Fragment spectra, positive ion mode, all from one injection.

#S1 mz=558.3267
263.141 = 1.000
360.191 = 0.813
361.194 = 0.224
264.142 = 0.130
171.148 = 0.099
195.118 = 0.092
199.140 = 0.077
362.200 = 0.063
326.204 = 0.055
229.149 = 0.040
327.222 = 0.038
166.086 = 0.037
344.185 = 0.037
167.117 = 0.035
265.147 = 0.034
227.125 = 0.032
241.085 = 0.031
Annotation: [M+H]+ of C29H43N5O6; probably CC(C)C(N)C(=O)NC(C(=O)N1CCCC1C(=O)N1CCCC1C(=O)NC(Cc1ccccc1)C(=O)O)C(C)C or a near isomer. Confidence 0.76. Retention 2.8 min.
Peaks: m/z 171.148 C9H19N2O+; m/z 195.118 C15H15+
Candidates for C29H43N5O6 [M+H]+, with the chance of each: CC(C)C(N)C(=O)NC(C(=O)N1CCCC1C(=O)N1CCCC1C(=O)NC(Cc1ccccc1)C(=O)O)C(C)C, p=76%; none of these, p=24%

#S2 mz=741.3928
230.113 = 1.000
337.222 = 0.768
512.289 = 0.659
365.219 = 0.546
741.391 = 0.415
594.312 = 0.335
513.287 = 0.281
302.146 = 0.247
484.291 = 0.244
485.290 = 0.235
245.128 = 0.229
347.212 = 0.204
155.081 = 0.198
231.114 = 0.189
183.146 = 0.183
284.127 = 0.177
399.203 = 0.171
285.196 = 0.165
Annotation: [M+H]+ of C36H52N8O9; a weak lead is CCC(C)C(NC(=O)C1CCCN1C(=O)CNC(=O)C1CCCN1C(=O)C(N)Cc1ccccc1)C(=O)N1CCCC1C(=O)NC(CC(N)=O)C(=O)O or something close to it. Confidence 0.62. Retention 2.8 min.
Peaks: m/z 155.081 C7H11N2O2+; m/z 741.391 precursor
Candidates for C36H52N8O9 [M+H]+, with the chance of each: CCC(C)C(NC(=O)C1CCCN1C(=O)CNC(=O)C1CCCN1C(=O)C(N)Cc1ccccc1)C(=O)N1CCCC1C(=O)NC(CC(N)=O)C(=O)O, p=62%; none of these, p=38%

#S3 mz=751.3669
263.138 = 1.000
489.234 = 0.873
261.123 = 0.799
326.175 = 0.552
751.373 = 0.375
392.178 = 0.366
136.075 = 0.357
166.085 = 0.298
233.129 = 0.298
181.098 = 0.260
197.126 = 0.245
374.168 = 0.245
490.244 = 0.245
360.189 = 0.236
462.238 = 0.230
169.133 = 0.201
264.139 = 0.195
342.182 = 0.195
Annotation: [M+H]+ of C38H50N6O10; a weak lead is CC(C)C(NC(=O)C1CCCN1C(=O)C(N)Cc1ccc(O)cc1)C(=O)NC(CCC(=O)O)C(=O)N1CCCC1C(=O)NC(Cc1ccccc1)C(=O)O or something close to it. Confidence 0.50. Retention 2.8 min.
Peaks: m/z 136.075 C8H10NO+; m/z 169.133 C9H17N2O+; m/z 181.098 C9H13N2O2+; m/z 233.129 C13H17N2O2+; m/z 261.123 C14H17N2O3+; m/z 326.175 C20H24NO3+; m/z 751.373 precursor
Candidates for C38H50N6O10 [M+H]+, with the chance of each: CC(C)C(NC(=O)C1CCCN1C(=O)C(N)Cc1ccc(O)cc1)C(=O)NC(CCC(=O)O)C(=O)N1CCCC1C(=O)NC(Cc1ccccc1)C(=O)O, p=50%; CC(C)C(NC(=O)C(N)Cc1ccc(O)cc1)C(=O)N1CCCC1C(=O)NC(CCC(=O)O)C(=O)N1CCCC1C(=O)NC(Cc1ccccc1)C(=O)O, p=11%; none of these, p=39%

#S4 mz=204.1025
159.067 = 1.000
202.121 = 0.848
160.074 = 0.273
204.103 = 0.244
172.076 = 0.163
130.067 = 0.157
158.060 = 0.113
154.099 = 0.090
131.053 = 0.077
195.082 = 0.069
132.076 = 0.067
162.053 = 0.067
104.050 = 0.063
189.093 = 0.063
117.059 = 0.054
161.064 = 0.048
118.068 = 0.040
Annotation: Probably not a sample metabolite as such: calcium adduct ion, CaC9H19NNa+. Confidence 0.77. Retention 2.9 min.

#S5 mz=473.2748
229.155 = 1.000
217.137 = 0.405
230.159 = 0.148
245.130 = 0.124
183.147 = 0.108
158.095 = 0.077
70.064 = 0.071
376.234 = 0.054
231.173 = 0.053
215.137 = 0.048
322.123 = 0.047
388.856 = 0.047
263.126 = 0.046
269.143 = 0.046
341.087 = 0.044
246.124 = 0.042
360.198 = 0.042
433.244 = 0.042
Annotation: Ion C25H37N4O5+, likely [M+H]+ of C25H36N4O5; structure open. Class: Polypeptides. This scan alone may not settle the call. Confidence 0.86. Retention 2.9 min.
Peaks: m/z 70.064 C4H8N+; m/z 158.095 C11H12N+; m/z 183.147 C10H19N2O+; m/z 215.137 C10H19N2O3+; m/z 229.155 C11H21N2O3+; m/z 231.173 C16H23O+; m/z 246.124 C13H16N3O2+; m/z 263.126 C15H19O4+; m/z 360.198 C24H26NO2+; m/z 433.244 C22H33N4O5+ (loss of C3H4)
Candidates for C25H36N4O5 [M+H]+, with the chance of each: CCC(C)C(NC(=O)C1CCCN1C(=O)C(Cc1ccccc1)NC(=O)C1CCCN1)C(=O)O (in silico), p=15%; CC(C)CC(NC(=O)C1CCCN1C(=O)C(Cc1ccccc1)NC(=O)C1CCCN1)C(=O)O (in silico), p=3%; none of these, p=82%

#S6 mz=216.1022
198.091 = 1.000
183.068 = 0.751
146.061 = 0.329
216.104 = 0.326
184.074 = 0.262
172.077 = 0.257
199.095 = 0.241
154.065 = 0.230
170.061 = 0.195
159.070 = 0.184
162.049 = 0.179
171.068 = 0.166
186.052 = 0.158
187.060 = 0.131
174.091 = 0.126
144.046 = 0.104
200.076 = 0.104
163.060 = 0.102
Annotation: Ion C13H14NO2+, likely [M+H]+ of C13H13NO2; structure open. Confidence 0.72. Retention 2.9 min.
Peaks: m/z 144.046 C9H6NO+ (loss of C4H8O); m/z 146.061 C9H8NO+ (loss of C4H6O); m/z 154.065 C11H8N+ (loss of C2H6O2); m/z 170.061 C11H8NO+ (loss of C2H6O); m/z 172.077 C11H10NO+ (loss of C2H4O); m/z 174.091 C11H12NO+ (loss of C2H2O); m/z 198.091 C13H12NO+ (loss of H2O); m/z 216.104 precursor

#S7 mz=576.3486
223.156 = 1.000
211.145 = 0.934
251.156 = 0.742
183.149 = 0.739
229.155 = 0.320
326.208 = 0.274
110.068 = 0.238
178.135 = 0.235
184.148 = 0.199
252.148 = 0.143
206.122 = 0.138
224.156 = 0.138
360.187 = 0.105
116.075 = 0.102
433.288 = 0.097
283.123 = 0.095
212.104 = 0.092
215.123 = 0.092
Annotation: Ion C28H46N7O6+, likely [M+H]+ of C28H45N7O6; structure open. Class: Polypeptides. Confidence 0.90. Retention 3.0 min.
Peaks: m/z 183.149 C10H19N2O+; m/z 206.122 C6H16N5O3+; m/z 211.145 C11H19N2O2+; m/z 212.104 C9H14N3O3+; m/z 215.123 C7H15N6O2+; m/z 229.155 C11H21N2O3+; m/z 251.156 C17H19N2+; m/z 283.123 C20H15N2+; m/z 360.187 C14H26N5O6+
Candidates for C28H45N7O6 [M+H]+, with the chance of each: CC(C)CC(NC(=O)C1CCCN1C(=O)C(CC(C)C)NC(=O)C(N)Cc1cnc[nH]1)C(=O)N1CCCC1C(=O)O, p=18%; CCC(C)C(NC(=O)C(N)Cc1cnc[nH]1)C(=O)N1CCCC1C(=O)NC(CC(C)C)C(=O)N1CCCC1C(=O)O (in silico), p=7%; CCC(C)C(NC(=O)C1CCCN1C(=O)C(NC(=O)C(N)Cc1cnc[nH]1)C(C)CC)C(=O)N1CCCC1C(=O)O (in silico), p=5%; CC(C)CC(N)C(=O)NC(Cc1cnc[nH]1)C(=O)N1CCCC1C(=O)NC(CC(C)C)C(=O)N1CCCC1C(=O)O (in silico), p=3%; none of these, p=67%

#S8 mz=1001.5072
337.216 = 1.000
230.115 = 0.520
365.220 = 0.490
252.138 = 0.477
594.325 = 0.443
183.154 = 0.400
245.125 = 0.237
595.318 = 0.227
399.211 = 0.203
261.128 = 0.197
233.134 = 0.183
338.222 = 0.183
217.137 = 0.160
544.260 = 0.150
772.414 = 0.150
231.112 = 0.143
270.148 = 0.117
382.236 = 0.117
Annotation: Ion C50H69N10O12+, likely [M+H]+ of C50H68N10O12; structure open. This scan alone may not settle the call. Confidence 0.92. Retention 3.0 min.
Peaks: m/z 252.138 C17H18NO+
Candidates for C50H68N10O12 [M+H]+, with the chance of each: CCC(C)C(NC(=O)C1CCCN1C(=O)CNC(=O)C1CCCN1C(=O)C(Cc1ccccc1)NC(=O)C1CCCN1C(=O)C(N)Cc1ccc(O)cc1)C(=O)N1CCCC1C(=O)NC(CC(N)=O)C(=O)O, p=43%; none of these, p=57%

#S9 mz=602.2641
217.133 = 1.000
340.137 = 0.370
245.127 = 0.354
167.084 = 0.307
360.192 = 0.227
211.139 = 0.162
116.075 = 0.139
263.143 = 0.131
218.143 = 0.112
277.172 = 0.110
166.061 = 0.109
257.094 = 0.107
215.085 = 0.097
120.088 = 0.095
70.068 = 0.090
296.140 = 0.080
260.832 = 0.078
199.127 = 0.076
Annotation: Ion C29H40N5O7S+, likely [M+H]+ of C29H39N5O7S; structure open. This scan alone may not settle the call. Confidence 0.88. Retention 3.0 min.
Peaks: m/z 166.061 C7H8N3O2+; m/z 199.127 C10H19N2S+; m/z 211.139 C6H19N4O4+; m/z 217.133 C13H17N2O+; m/z 218.143 C8H20N5S+
Candidates for C29H39N5O7S [M+H]+, with the chance of each: CSCCC(NC(=O)C1CCC(=O)N1)C(=O)N1CCCC1C(=O)NC(Cc1ccccc1)C(=O)N1CCCC1C(=O)O (in silico), p=18%; none of these, p=82%

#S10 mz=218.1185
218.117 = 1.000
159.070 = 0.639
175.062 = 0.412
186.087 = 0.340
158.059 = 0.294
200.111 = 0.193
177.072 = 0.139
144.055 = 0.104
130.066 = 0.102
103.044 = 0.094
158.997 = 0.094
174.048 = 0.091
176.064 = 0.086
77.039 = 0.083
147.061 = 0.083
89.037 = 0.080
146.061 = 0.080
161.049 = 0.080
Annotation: Best ion formula, uncertain: C13H16NO2+. Confidence 0.61. Retention 3.1 min.
Peaks: m/z 77.039 C6H5+; m/z 89.037 C7H5+; m/z 130.066 C9H8N+ (loss of C4H8O2); m/z 146.061 C9H8NO+ (loss of C4H8O); m/z 158.059 C10H8NO+ (loss of C3H8O); m/z 218.117 precursor

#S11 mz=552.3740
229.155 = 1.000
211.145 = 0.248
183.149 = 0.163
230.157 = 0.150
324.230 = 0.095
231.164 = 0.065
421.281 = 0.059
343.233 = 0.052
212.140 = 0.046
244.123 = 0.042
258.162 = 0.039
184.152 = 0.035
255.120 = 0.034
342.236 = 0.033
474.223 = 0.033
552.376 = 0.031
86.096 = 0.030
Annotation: Ion C28H50N5O6+, likely [M+H]+ of C28H49N5O6; structure open. Confidence 0.87. Retention 3.1 min.
Peaks: m/z 183.149 C10H19N2O+; m/z 211.145 C11H19N2O2+; m/z 212.140 C10H18N3O2+; m/z 229.155 C11H21N2O3+; m/z 244.123 C5H18N5O6+; m/z 324.230 C17H30N3O3+; m/z 343.233 C16H31N4O4+; m/z 552.376 precursor
Candidates for C28H49N5O6 [M+H]+, with the chance of each: CCC(C)C(N)C(=O)N1CCCC1C(=O)NC(C(=O)N1CCCC1C(=O)NC(C(=O)O)C(C)CC)C(C)CC (in silico), p=15%; CC(C)CC(N)C(=O)N1CCCC1C(=O)NC(CC(C)C)C(=O)N1CCCC1C(=O)NC(CC(C)C)C(=O)O, p=7%; none of these, p=78%

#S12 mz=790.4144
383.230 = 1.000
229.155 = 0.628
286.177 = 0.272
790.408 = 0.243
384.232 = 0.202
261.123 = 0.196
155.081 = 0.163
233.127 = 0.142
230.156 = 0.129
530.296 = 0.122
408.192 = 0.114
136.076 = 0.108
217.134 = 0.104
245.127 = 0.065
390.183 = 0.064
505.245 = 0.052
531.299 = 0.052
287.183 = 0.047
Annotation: [M+H]+ of C41H55N7O9; probably CCC(C)C(NC(=O)C1CCCN1C(=O)CNC(=O)C1CCCN1C(=O)C(Cc1ccccc1)NC(=O)C1CCCN1C(=O)C(N)Cc1ccc(O)cc1)C(=O)O or a near isomer. Confidence 0.72. Retention 3.1 min.
Peaks: m/z 136.076 C8H10NO+; m/z 155.081 C7H11N2O2+; m/z 217.134 C13H17N2O+; m/z 229.155 C11H21N2O3+; m/z 261.123 C14H17N2O3+; m/z 790.408 precursor
Candidates for C41H55N7O9 [M+H]+, with the chance of each: CCC(C)C(NC(=O)C1CCCN1C(=O)CNC(=O)C1CCCN1C(=O)C(Cc1ccccc1)NC(=O)C1CCCN1C(=O)C(N)Cc1ccc(O)cc1)C(=O)O, p=72%; none of these, p=28%

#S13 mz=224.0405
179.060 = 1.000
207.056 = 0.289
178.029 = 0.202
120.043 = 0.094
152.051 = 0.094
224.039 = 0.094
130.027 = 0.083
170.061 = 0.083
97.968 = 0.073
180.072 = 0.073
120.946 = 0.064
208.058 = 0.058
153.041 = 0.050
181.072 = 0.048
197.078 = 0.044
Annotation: Best ion formula, uncertain: C10H10NO3S+. This scan alone may not settle the call. Some main peaks are unassigned, so the spectrum may be mixed. Retention 3.2 min.

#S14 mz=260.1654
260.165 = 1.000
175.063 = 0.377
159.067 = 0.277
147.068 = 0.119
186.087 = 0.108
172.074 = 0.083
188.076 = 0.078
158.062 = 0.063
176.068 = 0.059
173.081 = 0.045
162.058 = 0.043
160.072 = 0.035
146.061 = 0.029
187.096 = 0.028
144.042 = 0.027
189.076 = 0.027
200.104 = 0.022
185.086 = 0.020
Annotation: Probably not a sample metabolite as such: calcium adduct ion, CaC15H26N+. Confidence 0.70. Retention 3.3 min.

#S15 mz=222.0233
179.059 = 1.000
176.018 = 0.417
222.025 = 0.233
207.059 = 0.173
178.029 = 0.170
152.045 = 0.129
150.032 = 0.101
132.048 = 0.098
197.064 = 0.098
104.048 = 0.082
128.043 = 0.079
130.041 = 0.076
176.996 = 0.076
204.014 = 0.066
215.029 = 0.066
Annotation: Best ion formula, uncertain: C10H8NO3S+. This scan alone may not settle the call. Some main peaks are unassigned, so the spectrum may be mixed. Retention 3.3 min.

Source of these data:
Sample origin: Pseudomonas aeruginosa
MS platform: microTOF LC
Study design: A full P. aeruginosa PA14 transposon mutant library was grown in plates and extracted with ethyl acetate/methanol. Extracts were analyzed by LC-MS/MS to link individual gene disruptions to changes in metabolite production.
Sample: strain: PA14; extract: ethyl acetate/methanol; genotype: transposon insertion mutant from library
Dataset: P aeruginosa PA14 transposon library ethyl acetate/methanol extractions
